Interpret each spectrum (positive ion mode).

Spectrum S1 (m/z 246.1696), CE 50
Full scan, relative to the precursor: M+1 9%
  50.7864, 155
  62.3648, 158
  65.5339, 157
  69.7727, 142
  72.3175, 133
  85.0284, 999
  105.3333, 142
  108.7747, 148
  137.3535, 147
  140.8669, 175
The ion is C12H24NO4+. This scan alone may not settle the call. Some main peaks are unassigned, so the spectrum may be mixed. It comes off at 62 s.

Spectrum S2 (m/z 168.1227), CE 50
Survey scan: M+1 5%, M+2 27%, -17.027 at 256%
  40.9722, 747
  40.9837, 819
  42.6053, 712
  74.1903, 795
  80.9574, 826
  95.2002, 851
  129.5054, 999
Best ion formula, uncertain: C6H18NO4+. This scan alone may not settle the call. Some main peaks are unassigned, so the spectrum may be mixed. It comes off at 64 s.

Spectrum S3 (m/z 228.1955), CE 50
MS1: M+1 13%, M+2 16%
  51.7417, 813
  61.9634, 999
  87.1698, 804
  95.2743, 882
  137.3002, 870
Best ion formula, uncertain: C13H26NO2+. This scan alone may not settle the call. Some main peaks are unassigned, so the spectrum may be mixed. It comes off at 60 s.

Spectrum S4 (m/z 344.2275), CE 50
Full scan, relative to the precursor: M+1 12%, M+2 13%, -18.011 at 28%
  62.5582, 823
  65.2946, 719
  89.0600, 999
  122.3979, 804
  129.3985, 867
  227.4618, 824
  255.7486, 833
The ion is C14H34NO8+. This scan alone may not settle the call. Some main peaks are unassigned, so the spectrum may be mixed. It comes off at 61 s.

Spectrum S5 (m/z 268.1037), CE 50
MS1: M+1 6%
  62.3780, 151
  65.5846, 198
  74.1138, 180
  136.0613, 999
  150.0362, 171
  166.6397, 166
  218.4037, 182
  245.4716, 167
The ion is C10H14N5O4+. This scan alone may not settle the call. Some main peaks are unassigned, so the spectrum may be mixed. It comes off at 62 s.

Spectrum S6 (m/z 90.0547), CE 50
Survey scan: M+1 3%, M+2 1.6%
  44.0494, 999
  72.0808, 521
Tentatively Alanine, CC(N)C(=O)O (C3H7NO2, [M+H]+). Likely class: Carboxylic acids and derivatives. It comes off at 64 s.
Peaks:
44.0494 = C2H6N+
Possible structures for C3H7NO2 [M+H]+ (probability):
0.50 Alanine, CC(N)C(=O)O
0.13 Sarcosine, CNCC(=O)O
0.37 other

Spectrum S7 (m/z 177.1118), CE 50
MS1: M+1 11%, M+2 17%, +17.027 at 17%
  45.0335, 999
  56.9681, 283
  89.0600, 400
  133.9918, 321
Likely formula C8H16O4 ([M+H]+, ion C8H17O4+). It comes off at 60 s.
Peaks:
45.0335 = C2H5O+
89.0600 = C4H9O2+
Possible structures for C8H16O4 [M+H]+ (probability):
0.40 Metaldehyde, CC1OC(C)OC(C)OC(C)O1
0.16 12-Crown-4, C1COCCOCCOCCO1
0.04 1,1-dimethoxyethyl butanoate, CCCC(=O)OC(C)(OC)OC
0.40 other

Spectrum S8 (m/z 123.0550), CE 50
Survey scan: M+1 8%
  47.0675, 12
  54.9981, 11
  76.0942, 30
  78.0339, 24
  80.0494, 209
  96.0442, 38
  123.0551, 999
[M+H]+ of C6H6N2O; probably Nicotinamide, NC(=O)c1cccnc1 or a near isomer. Likely class: Pyridines and derivatives. It comes off at 64 s.
Peaks:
78.0339 = C5H4N+
80.0494 = C5H6N+
96.0442 = C5H6NO+
123.0551 = C6H7N2O+ (precursor)
Possible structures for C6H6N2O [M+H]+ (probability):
0.44 Nicotinamide, NC(=O)c1cccnc1
0.56 other

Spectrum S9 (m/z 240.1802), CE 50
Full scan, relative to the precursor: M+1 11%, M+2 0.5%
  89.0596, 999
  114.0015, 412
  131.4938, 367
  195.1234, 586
Best ion formula, uncertain: C10H26NO5+. It comes off at 62 s.
Peaks:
89.0596 = C4H9O2+
195.1234 = C8H19O5+

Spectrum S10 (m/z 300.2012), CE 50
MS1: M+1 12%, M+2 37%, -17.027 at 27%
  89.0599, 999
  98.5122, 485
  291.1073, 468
[M+NH4]+ of C12H26O7, probably Hexaethylene glycol, OCCOCCOCCOCCOCCOCCO. Likely class: Organooxygen compounds. This scan alone may not settle the call. It comes off at 61 s.
Peaks:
89.0599 = C4H9O2+ (*CCOCCO)
Possible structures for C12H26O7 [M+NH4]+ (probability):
0.83 Hexaethylene glycol, OCCOCCOCCOCCOCCOCCO
0.17 other

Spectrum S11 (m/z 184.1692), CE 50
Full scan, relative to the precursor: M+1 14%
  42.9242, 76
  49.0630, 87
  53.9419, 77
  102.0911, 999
Likely formula C11H21NO ([M+H]+, ion C11H22NO+). It comes off at 64 s.
Peaks:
102.0911 = C5H12NO+

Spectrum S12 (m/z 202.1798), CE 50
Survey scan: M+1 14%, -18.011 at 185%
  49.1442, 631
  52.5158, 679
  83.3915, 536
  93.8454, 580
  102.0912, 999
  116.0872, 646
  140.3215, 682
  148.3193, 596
The ion is C11H24NO2+. This scan alone may not settle the call. Some main peaks are unassigned, so the spectrum may be mixed. It comes off at 61 s.

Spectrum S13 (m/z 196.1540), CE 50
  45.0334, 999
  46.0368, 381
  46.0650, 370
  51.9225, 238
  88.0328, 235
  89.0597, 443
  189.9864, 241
Best ion formula, uncertain: C8H22NO4+. The spectrum may be mixed. It comes off at 63 s.
Peaks:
45.0334 = C2H5O+
89.0597 = C4H9O2+

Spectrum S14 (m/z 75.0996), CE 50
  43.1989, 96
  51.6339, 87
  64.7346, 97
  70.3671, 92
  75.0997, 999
The ion is C4H12N+. The selected precursor is its M+1 isotope peak. It comes off at 61 s.

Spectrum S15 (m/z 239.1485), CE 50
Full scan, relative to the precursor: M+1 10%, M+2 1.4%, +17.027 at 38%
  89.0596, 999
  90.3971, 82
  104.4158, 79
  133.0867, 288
Tentatively pentaethylene glycol, OCCOCCOCCOCCOCCO (C10H22O6, [M+H]+). This scan alone may not settle the call. It comes off at 64 s.
Peaks:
89.0596 = C4H9O2+
133.0867 = C6H13O3+
Possible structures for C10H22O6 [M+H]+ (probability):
0.55 pentaethylene glycol, OCCOCCOCCOCCOCCO
0.45 other

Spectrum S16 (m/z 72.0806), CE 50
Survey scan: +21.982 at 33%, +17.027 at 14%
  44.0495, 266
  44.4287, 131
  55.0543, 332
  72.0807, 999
Likely formula C4H9N ([M+H]+, ion C4H10N+). It comes off at 60 s.
Peaks:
44.0495 = C2H6N+
55.0543 = C4H7+
72.0807 = C4H10N+ (precursor)
Possible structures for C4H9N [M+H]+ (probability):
0.18 Pyrrolidine, C1CCNC1
0.03 butan-1-imine, CCCC=N
0.79 other

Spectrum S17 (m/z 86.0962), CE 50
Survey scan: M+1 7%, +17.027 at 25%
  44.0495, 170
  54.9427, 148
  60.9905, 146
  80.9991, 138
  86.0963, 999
The ion is C5H12N+. Possibly formed in the source. It comes off at 61 s.

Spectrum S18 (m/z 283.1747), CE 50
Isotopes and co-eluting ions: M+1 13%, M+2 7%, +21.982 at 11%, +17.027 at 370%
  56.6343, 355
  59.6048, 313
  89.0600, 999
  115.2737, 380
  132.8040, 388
The ion is C12H27O7+. This scan alone may not settle the call. Some main peaks are unassigned, so the spectrum may be mixed. It comes off at 61 s.

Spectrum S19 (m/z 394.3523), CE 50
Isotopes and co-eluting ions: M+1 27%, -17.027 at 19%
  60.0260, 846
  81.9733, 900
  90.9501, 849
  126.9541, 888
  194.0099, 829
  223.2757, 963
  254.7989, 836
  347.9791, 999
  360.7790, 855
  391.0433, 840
The ion is C21H48NO5+. This scan alone may not settle the call. Some main peaks are unassigned, so the spectrum may be mixed. It comes off at 62 s.

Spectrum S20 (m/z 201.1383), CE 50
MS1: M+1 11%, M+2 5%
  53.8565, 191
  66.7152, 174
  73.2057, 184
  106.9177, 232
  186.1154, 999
Likely formula C13H16N2 ([M+H]+, ion C13H17N2+). This scan alone may not settle the call. It comes off at 63 s.
Peaks:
186.1154 = C12H14N2+•
Possible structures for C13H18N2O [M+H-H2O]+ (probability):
0.10 5-MeO-DMT, COc1ccc2[nH]cc(CCN(C)C)c2c1
0.90 other

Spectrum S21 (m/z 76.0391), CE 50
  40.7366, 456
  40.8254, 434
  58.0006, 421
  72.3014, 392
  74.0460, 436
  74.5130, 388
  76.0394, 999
Best ion formula, uncertain: C2H6NO2+. This scan alone may not settle the call. Some main peaks are unassigned, so the spectrum may be mixed. It comes off at 63 s.

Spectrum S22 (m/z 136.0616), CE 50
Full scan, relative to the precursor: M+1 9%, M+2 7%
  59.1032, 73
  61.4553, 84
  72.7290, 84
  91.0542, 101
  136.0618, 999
The ion is C5H6N5+. This scan alone may not settle the call. It comes off at 61 s.

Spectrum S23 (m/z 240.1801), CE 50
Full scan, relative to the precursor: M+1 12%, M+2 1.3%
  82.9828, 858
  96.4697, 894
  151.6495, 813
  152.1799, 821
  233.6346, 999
Best ion formula, uncertain: C10H26NO5+. This scan alone may not settle the call. Some main peaks are unassigned, so the spectrum may be mixed. It comes off at 64 s.

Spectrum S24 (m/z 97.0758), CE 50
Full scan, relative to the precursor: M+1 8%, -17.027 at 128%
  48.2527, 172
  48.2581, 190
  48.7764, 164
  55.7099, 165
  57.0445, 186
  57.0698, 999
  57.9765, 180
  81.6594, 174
Likely formula C5H8N2 ([M+H]+, ion C5H9N2+). It comes off at 62 s.
Peaks:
57.0445 = C2H5N2+
57.0698 = C4H9+
Possible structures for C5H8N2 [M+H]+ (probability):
0.14 3,5-Dimethylpyrazole, Cc1cc(C)[nH]n1
0.86 other

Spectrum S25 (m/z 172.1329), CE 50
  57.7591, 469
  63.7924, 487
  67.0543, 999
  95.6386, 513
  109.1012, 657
The ion is C9H18NO2+. The spectrum may be mixed. It comes off at 60 s.
Peaks:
67.0543 = C5H7+
109.1012 = C8H13+

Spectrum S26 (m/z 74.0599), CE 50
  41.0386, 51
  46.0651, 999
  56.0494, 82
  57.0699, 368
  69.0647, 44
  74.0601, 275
Likely formula C3H7NO ([M+H]+, ion C3H8NO+). The spectrum may be mixed. It comes off at 60 s.
Peaks:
46.0651 = C2H8N+
56.0494 = C3H6N+
74.0601 = C3H8NO+ (precursor)
Possible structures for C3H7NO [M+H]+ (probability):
0.49 Dimethylformamide, CN(C)C=O
0.11 N-Methylacetamide, CNC(C)=O
0.40 other

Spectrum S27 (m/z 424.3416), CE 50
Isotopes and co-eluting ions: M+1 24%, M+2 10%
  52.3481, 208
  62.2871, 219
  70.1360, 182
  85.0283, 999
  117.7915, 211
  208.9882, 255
Best ion formula, uncertain: C25H46NO4+. This scan alone may not settle the call. Some main peaks are unassigned, so the spectrum may be mixed. It comes off at 62 s.

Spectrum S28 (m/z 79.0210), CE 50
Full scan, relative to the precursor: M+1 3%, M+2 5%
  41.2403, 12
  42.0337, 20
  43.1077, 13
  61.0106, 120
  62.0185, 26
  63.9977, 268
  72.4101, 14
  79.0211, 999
Dimethyl sulfoxide, C[S+](C)[O-]; C2H6OS, [M+H]+. No standard was run. It comes off at 63 s.
Peaks:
61.0106 = C2H5S+
79.0211 = C2H7OS+ (precursor)
Possible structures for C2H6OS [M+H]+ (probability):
0.90 Dimethyl sulfoxide, C[S+](C)[O-]
0.10 other

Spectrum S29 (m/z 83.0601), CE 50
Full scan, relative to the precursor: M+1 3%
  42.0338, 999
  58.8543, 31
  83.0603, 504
The ion is C4H7N2+. It comes off at 64 s.
Peaks:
42.0338 = C2H4N+
83.0603 = C4H7N2+ (precursor)

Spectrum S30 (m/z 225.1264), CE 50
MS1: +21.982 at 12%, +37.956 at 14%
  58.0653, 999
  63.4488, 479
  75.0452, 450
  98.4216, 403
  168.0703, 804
Likely formula C8H20N2O3S ([M+H]+, ion C8H21N2O3S+). It comes off at 62 s.

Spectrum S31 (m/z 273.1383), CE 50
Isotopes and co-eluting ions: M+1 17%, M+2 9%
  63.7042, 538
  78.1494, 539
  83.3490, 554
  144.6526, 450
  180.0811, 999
Best ion formula, uncertain: C19H17N2+. This scan alone may not settle the call. Some main peaks are unassigned, so the spectrum may be mixed. It comes off at 62 s.

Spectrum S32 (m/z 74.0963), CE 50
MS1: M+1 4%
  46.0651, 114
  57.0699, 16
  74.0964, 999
The ion is C4H12N+. Likely class: Organonitrogen compounds. Possibly formed in the source. It comes off at 62 s.
Peaks:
46.0651 = C2H8N+
57.0699 = C4H9+
74.0964 = C4H12N+ (precursor)

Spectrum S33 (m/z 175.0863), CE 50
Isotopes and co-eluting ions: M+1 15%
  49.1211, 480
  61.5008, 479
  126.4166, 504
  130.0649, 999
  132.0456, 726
The ion is C10H11N2O+. This scan alone may not settle the call. It comes off at 62 s.

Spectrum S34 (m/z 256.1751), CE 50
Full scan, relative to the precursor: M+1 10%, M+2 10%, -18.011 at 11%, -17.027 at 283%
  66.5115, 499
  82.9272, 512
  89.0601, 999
The ion is C10H26NO6+. This scan alone may not settle the call. Some main peaks are unassigned, so the spectrum may be mixed. It comes off at 61 s.

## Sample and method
Source: Homo sapiens (uninfected)
Mass spectrometer: Thermo Orbitrap Exploris 240
Treatment: vehicle (DMSO)
Material: red blood cells
Time: 8 h
Health: uninfected
This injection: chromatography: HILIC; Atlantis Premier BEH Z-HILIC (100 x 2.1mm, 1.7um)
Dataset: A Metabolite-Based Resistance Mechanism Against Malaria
